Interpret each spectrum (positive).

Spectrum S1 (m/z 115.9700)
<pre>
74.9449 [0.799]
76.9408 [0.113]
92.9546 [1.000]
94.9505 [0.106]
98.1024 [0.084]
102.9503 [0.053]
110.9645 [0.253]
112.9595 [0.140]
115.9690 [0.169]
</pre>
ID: Likely inorganic or metal-containing ion. RT = 371 s

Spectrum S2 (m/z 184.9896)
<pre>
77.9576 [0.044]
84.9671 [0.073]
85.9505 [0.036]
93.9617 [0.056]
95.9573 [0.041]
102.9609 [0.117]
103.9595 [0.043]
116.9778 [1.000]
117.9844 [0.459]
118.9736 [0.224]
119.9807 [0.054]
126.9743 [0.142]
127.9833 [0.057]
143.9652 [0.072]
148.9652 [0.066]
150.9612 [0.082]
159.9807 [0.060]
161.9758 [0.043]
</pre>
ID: Likely inorganic or metal-containing ion. RT = 372 s

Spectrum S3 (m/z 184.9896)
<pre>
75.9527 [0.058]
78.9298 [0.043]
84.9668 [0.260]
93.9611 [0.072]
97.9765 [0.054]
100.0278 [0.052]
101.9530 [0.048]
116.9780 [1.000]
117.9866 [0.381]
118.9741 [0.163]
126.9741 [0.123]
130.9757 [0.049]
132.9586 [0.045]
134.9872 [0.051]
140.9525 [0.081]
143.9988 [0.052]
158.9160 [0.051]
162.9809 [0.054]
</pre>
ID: Likely inorganic or metal-containing ion. RT = 378 s

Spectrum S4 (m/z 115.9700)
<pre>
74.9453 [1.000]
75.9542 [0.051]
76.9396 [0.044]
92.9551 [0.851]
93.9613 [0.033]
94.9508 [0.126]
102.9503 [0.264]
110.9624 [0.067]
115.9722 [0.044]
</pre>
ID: Likely inorganic or metal-containing ion. RT = 373 s

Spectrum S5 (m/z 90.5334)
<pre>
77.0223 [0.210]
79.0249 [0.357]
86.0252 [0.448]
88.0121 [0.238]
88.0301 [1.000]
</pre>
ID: Unknown. RT = 379 s

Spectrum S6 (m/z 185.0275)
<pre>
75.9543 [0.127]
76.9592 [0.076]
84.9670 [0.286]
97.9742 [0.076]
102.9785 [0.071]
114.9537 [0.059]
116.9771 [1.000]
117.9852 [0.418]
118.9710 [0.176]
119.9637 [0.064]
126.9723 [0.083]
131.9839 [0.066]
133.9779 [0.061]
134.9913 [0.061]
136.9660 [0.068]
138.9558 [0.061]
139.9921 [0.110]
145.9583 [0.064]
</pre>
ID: Likely inorganic or metal-containing ion. This scan alone may not settle the call. RT = 381 s

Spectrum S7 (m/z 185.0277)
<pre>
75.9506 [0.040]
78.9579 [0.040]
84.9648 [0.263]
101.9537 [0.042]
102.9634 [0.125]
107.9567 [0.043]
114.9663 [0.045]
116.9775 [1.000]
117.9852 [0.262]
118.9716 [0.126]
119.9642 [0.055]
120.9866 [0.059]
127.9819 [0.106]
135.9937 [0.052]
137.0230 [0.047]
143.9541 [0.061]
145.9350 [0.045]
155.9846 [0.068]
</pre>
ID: Likely inorganic or metal-containing ion. RT = 380 s

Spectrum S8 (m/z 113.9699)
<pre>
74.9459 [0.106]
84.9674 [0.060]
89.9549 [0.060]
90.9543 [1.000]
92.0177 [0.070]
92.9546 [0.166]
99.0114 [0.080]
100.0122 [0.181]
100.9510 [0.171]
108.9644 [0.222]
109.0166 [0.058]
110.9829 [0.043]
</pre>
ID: Likely inorganic or metal-containing ion. This scan alone may not settle the call. RT = 385 s

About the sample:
Species: Mus musculus
MS platform: impact
This injection: treatment: uninfected control; extract: aqueous (50% methanol); time: 8 weeks post-infection; material: ear tissue, lesion site or matched center
Title: Leishmania major ear infection Apr 2017
MassIVE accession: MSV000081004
